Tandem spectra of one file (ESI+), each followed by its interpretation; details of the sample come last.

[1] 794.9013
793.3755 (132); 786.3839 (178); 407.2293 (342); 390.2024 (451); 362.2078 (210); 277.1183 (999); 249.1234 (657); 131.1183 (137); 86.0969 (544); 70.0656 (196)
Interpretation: By mass alone: 86.0969 C5H12N+, 70.0656 C4H8N+. No confident formula. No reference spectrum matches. RT 9.5 min.

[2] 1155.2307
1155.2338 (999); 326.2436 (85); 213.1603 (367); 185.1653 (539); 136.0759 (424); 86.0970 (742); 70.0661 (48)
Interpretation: By mass alone: 86.0970 C5H12N+, 70.0661 C4H8N+. No confident formula. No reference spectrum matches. RT 8.3 min.

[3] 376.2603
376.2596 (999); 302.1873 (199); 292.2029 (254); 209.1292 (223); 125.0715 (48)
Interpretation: [M+H]+ of C21H33N3O3, probably CC(C)(C)C(=O)Nc1cc(NC(=O)C(C)(C)C)cc(NC(=O)C(C)(C)C)c1. RT 9.9 min.
Structure candidates for C21H33N3O3 [M+H]+, most likely first: CC(C)(C)C(=O)Nc1cc(NC(=O)C(C)(C)C)cc(NC(=O)C(C)(C)C)c1 (0.72) | none of these (0.28)
Peak formulas, by exact mass: 125.0715 C6H9N2O+ | 209.1292 C11H17N2O2+ loss of C10H17NO | 292.2029 C16H26N3O2+ (piece *Nc1cc(NC(=O)C(C)(C)C)cc(NC(=O)C(C)(C)C)c1) | 302.1873 C17H24N3O2+ loss of C4H10O | 376.2596 C21H34N3O3+ (precursor)

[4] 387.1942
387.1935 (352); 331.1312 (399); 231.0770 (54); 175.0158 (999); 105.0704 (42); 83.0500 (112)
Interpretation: Ion formula probably C21H27N2O5+. This scan alone may not settle the call. Much of the strong signal is not assigned to this ion. RT 10.5 min.

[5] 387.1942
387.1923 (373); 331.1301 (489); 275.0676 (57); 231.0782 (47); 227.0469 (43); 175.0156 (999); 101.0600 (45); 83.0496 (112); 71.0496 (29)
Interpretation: Ion formula probably C21H27N2O5+. RT 10.9 min.

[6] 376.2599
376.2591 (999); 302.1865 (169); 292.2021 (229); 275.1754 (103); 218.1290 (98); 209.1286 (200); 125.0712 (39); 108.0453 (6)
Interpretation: Tentatively CC(C)(C)C(=O)Nc1cc(NC(=O)C(C)(C)C)cc(NC(=O)C(C)(C)C)c1 (C21H33N3O3, [M+H]+). RT 10.3 min.
Structure candidates for C21H33N3O3 [M+H]+, most likely first: CC(C)(C)C(=O)Nc1cc(NC(=O)C(C)(C)C)cc(NC(=O)C(C)(C)C)c1 (0.68) | none of these (0.32)
Peak formulas, by exact mass: 125.0712 C6H9N2O+ | 209.1286 C11H17N2O2+ loss of C10H17NO | 218.1290 C12H16N3O+ loss of C9H18O2 | 275.1754 C16H23N2O2+ loss of C5H11NO | 292.2021 C16H26N3O2+ loss of C5H8O | 302.1865 C17H24N3O2+ loss of C4H10O | 376.2591 C21H34N3O3+ (precursor)

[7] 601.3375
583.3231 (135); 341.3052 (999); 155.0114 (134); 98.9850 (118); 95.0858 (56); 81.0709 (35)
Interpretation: Likely the lipid LPI 18:0 (C27H53O12P, [M+H]+). RT 12.9 min.
Peak formulas, by exact mass: 95.0858 C7H11+ | 98.9850 H4O4P+ | 155.0114 C3H8O5P+ | 341.3052 C21H41O3+ | 583.3231 C27H52O11P+ loss of H2O

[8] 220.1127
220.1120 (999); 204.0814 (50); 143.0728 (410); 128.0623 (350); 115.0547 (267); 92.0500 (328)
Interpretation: [M+H]+ of C16H13N, probably N-phenyl-2H-naphthalen-1-imine, C1=Cc2ccccc2C(=Nc2ccccc2)C1. Likely class: Naphthalenes. RT 12.4 min.
Structure candidates for C16H13N [M+H]+, most likely first: N-phenyl-2H-naphthalen-1-imine, C1=Cc2ccccc2C(=Nc2ccccc2)C1 (0.72) | N-phenyl-1H-naphthalen-2-imine, C1=Cc2ccccc2CC1=Nc1ccccc1 (0.06) | none of these (0.22)
Peak formulas, by exact mass: 92.0500 C6H6N+ loss of C10H8 | 115.0547 C9H7+ loss of C7H7N | 128.0623 C10H8+• | 143.0728 C10H9N+• | 204.0814 C15H10N+ loss of CH4 | 220.1120 C16H14N+ (precursor)

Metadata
Source: Orbicella faveolata
MS platform: impact II
Preparation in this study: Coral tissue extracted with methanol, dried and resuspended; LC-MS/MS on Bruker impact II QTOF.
Time: Summer
Material: coral tissue extract
Title: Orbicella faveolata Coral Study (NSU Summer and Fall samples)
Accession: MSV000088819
